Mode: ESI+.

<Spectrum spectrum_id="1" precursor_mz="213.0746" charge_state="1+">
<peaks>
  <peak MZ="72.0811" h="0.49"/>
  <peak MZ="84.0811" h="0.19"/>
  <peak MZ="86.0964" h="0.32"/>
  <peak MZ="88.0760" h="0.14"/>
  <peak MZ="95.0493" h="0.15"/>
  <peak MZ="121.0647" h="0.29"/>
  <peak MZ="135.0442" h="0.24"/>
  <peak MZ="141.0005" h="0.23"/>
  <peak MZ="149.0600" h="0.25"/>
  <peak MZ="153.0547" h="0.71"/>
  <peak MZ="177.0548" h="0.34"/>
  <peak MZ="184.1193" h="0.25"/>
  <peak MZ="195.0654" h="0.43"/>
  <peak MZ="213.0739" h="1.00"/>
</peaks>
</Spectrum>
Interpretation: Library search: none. Tentative formulas, best first: C9H10N4NaO+ (56% of fragment height). Precursor loses H2O to 195.0654, 2 H2O to 177.0548, C2H4O2 to 153.0547, CH2O2 + H2O to 149.0600. It comes off at 0.8 min.

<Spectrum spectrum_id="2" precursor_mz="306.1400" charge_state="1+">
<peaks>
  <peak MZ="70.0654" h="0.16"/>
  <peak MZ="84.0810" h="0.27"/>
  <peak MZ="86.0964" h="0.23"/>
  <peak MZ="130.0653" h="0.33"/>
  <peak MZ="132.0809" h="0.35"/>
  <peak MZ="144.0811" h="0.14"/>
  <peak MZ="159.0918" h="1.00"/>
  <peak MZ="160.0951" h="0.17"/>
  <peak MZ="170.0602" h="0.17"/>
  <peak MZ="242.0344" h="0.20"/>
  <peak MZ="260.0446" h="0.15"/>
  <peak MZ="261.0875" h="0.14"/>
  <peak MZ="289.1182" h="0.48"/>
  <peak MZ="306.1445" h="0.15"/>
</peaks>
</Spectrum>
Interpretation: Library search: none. Formula: undetermined. By mass alone: 159.0918 C10H11N2+, 86.0964 C5H12N+, 84.0810 C5H10N+, 70.0654 C4H8N+. Commonly read as 159.0918 (tryptophan immonium), 86.0964 (leucine or isoleucine immonium), 84.0810 (lysine or pipecolate immonium), though other structures fit. It comes off at 0.8 min.

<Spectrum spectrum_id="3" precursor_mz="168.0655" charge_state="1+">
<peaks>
  <peak MZ="69.0702" h="0.60" assignment="C5H9+ (loss of C3HNO3)"/>
  <peak MZ="70.0655" h="0.07" assignment="C4H8N+ (loss of C4H2O3)"/>
  <peak MZ="84.9598" h="1.00"/>
  <peak MZ="95.0491" h="0.06" assignment="C6H7O+ (loss of C2H3NO2)"/>
  <peak MZ="102.9703" h="0.19"/>
  <peak MZ="112.0758" h="0.11" assignment="C6H10NO+ (loss of C2O2)"/>
  <peak MZ="120.9809" h="0.06"/>
  <peak MZ="121.0649" h="0.07"/>
  <peak MZ="123.0441" h="0.12" assignment="C7H7O2+ (loss of CH3NO)"/>
  <peak MZ="140.0343" h="0.11" assignment="C6H6NO3+ (loss of C2H4)"/>
  <peak MZ="140.0706" h="0.63" assignment="C7H10NO2+ (loss of CO)"/>
  <peak MZ="141.0740" h="0.06"/>
  <peak MZ="143.9969" h="0.06"/>
  <peak MZ="168.0655" h="0.15" assignment="C8H10NO3+ (precursor)"/>
</peaks>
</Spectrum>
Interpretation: Tentative composition C8H10NO3+. It comes off at 0.8 min.

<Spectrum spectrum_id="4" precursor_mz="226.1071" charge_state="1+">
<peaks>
  <peak MZ="55.0548" h="0.18" assignment="C4H7+"/>
  <peak MZ="70.0654" h="0.17" assignment="C4H8N+"/>
  <peak MZ="72.0811" h="0.09" assignment="C4H10N+"/>
  <peak MZ="101.0599" h="0.28" assignment="C5H9O2+"/>
  <peak MZ="120.0809" h="0.12" assignment="C8H10N+"/>
  <peak MZ="122.0963" h="0.17" assignment="C8H12N+"/>
  <peak MZ="126.0549" h="0.47" assignment="C6H8NO2+"/>
  <peak MZ="138.0548" h="0.25" assignment="C7H8NO2+ (loss of C4H8O2)"/>
  <peak MZ="151.1227" h="0.09"/>
  <peak MZ="152.0707" h="0.09" assignment="C8H10NO2+ (loss of C3H6O2)"/>
  <peak MZ="180.0654" h="0.18" assignment="C9H10NO3+ (loss of C2H6O)"/>
  <peak MZ="184.9695" h="0.10"/>
  <peak MZ="207.1129" h="0.26"/>
  <peak MZ="226.1073" h="1.00" assignment="C11H16NO4+ (precursor)"/>
</peaks>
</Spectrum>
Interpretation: C11H16NO4+; most likely C11H15NO4 as [M+H]+. No structure assigned. It comes off at 0.8 min.

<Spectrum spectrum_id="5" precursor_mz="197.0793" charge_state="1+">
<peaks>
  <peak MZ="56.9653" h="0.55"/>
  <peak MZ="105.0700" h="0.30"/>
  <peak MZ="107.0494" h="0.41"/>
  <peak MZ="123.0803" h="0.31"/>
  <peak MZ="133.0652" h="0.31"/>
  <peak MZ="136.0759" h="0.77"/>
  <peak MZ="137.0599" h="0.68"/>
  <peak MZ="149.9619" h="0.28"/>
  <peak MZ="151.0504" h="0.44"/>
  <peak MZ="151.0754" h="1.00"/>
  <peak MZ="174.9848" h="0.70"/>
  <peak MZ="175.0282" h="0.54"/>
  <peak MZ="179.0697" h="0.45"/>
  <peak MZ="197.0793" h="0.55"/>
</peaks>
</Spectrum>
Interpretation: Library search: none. Formula: undetermined. Precursor loses H2O to 179.0697. By mass alone: 105.0700 C8H9+. It comes off at 0.8 min.

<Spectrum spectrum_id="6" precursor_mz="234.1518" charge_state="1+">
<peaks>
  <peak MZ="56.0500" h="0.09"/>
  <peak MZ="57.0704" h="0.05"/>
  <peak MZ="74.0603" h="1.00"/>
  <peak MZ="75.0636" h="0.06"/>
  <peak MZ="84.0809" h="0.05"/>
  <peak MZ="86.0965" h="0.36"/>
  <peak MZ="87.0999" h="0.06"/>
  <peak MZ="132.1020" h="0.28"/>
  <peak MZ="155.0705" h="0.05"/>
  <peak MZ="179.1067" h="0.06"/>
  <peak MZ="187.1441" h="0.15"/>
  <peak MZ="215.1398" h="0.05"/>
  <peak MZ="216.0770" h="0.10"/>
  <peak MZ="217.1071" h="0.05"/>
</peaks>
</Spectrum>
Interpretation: C10H21N2O4+; most likely C10H20N2O4 as [M+H]+. No structure assigned. Class: Carboxylic acids and derivatives. The selected precursor is its M+1 isotope peak. It comes off at 0.8 min.

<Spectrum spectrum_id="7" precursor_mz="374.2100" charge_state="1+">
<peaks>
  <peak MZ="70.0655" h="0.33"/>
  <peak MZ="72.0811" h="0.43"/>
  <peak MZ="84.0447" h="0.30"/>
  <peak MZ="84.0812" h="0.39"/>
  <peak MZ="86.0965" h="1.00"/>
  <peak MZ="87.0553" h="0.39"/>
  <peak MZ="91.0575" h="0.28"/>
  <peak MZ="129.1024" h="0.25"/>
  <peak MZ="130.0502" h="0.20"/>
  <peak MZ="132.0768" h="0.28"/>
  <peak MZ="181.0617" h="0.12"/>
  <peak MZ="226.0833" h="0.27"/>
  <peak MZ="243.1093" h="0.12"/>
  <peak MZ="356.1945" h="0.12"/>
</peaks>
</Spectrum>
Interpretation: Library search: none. Tentative formulas, best first: C17H32N3O4S+ (93% of fragment height). By mass alone: 130.0502 C5H8NO3+, 87.0553 C3H7N2O+, 86.0965 C5H12N+, 84.0812 C5H10N+, 84.0447 C4H6NO+, 72.0811 C4H10N+, 70.0655 C4H8N+. Commonly read as 86.0965 (leucine or isoleucine immonium), 84.0812 (lysine or pipecolate immonium), 84.0447 (glutamate or glutamine fragment), though other structures fit. It comes off at 0.7 min.

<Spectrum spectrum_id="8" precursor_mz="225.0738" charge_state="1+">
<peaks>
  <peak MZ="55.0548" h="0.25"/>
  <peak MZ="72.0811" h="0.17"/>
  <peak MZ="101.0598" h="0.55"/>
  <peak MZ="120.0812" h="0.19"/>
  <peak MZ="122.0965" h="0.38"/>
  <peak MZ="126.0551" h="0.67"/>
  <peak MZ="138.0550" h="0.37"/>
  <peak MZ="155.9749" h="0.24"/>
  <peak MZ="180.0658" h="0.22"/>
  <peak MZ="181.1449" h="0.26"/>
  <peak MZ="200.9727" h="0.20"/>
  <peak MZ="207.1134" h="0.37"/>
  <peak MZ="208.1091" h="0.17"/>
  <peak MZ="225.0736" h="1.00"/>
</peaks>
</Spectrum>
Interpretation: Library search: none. Formula: undetermined. By mass alone: 120.0812 C8H10N+, 72.0811 C4H10N+, 55.0548 C4H7+. Commonly read as 120.0812 (phenylalanine immonium), though other structures fit. It comes off at 0.8 min.

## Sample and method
Organism: Rattus norvegicus
Acquired on: Q Exactive
This injection: material: feces
Study: ONR RatStudy
MassIVE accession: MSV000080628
